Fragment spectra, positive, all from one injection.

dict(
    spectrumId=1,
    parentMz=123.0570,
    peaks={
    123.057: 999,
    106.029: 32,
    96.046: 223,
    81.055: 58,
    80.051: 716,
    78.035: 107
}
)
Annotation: Mass differences fit HNCO to 80.051. Small ions: 80.051 C5H6N+, 78.035 C5H4N+. Elutes at 389 s.

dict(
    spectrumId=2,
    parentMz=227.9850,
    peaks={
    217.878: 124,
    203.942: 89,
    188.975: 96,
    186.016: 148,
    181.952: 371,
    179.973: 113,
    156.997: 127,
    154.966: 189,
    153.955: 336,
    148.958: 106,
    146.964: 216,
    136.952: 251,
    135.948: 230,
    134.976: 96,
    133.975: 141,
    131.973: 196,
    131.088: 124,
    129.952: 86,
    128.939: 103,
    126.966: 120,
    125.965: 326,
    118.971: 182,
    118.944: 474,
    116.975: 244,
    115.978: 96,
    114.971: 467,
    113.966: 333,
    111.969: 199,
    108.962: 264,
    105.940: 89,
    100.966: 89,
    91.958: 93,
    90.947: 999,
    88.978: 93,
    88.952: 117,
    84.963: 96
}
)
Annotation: Likely inorganic or metal-containing ion. A better scan would help confirm this. Elutes at 396 s.

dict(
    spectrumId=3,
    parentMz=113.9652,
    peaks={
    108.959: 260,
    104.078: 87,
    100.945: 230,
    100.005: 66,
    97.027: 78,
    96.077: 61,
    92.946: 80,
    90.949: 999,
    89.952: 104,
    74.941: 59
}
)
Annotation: Probably not a sample metabolite as such: iron adduct ion, FeC2H4NO+. Elutes at 398 s.

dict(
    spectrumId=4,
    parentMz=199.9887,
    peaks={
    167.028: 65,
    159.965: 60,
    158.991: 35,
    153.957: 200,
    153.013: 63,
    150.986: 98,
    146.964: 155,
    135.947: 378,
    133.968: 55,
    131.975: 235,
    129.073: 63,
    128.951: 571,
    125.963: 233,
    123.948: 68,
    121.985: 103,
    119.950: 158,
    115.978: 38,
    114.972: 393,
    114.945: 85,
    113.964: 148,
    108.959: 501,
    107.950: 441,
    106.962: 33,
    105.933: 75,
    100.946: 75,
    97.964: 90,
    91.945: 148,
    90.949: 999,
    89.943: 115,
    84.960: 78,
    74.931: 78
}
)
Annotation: Likely inorganic or metal-containing ion. Elutes at 398 s.

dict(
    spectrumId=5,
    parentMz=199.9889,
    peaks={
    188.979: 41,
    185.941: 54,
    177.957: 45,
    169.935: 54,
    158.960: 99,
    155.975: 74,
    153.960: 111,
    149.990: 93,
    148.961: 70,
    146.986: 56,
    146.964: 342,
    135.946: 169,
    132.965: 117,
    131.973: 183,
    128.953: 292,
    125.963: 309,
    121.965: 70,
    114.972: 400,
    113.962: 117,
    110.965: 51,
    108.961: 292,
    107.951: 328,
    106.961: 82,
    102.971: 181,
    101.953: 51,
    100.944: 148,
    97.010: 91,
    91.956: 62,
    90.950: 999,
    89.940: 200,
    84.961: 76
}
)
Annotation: Likely inorganic or metal-containing ion. A better scan would help confirm this. Elutes at 400 s.

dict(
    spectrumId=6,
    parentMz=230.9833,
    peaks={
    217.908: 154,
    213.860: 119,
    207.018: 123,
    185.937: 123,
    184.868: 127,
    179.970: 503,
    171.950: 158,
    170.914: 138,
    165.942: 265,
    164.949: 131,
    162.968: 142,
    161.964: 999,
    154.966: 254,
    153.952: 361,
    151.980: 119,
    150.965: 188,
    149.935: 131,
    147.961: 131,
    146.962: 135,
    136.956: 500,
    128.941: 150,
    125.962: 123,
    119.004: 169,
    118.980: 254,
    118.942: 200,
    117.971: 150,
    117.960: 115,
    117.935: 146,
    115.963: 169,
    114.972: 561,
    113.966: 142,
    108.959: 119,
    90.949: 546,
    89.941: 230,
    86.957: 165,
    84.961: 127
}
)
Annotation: Tentative composition C7H5Cl2N4O+. Much of the strong signal is not assigned to this ion. Elutes at 401 s.

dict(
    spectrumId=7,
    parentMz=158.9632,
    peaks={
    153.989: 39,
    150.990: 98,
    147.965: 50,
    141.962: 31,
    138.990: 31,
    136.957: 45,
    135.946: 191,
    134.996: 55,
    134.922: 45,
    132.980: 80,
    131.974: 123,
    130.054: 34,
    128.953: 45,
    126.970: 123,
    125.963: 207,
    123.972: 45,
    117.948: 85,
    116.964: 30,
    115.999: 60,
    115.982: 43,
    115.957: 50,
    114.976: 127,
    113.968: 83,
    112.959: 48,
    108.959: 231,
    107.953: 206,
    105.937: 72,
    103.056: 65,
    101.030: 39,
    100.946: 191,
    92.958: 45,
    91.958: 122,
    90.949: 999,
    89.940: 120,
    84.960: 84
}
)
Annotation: Likely inorganic or metal-containing ion. Elutes at 402 s.

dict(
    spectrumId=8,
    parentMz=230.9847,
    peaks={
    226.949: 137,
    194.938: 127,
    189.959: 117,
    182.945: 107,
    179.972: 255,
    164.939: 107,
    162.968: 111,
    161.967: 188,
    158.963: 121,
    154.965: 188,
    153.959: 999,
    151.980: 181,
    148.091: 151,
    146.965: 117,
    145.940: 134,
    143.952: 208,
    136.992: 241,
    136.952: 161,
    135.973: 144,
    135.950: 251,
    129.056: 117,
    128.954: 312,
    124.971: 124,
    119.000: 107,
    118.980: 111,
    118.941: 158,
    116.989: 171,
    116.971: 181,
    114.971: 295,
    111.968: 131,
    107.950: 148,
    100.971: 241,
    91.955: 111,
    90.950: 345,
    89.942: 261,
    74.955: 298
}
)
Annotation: Likely inorganic or metal-containing ion. A better scan would help confirm this. Elutes at 402 s.

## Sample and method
Species: Mus musculus
Mass spectrometer: maXis
Sample: material: heart tissue; health: chronic Trypanosoma cruzi infection (Chagas disease)
Study: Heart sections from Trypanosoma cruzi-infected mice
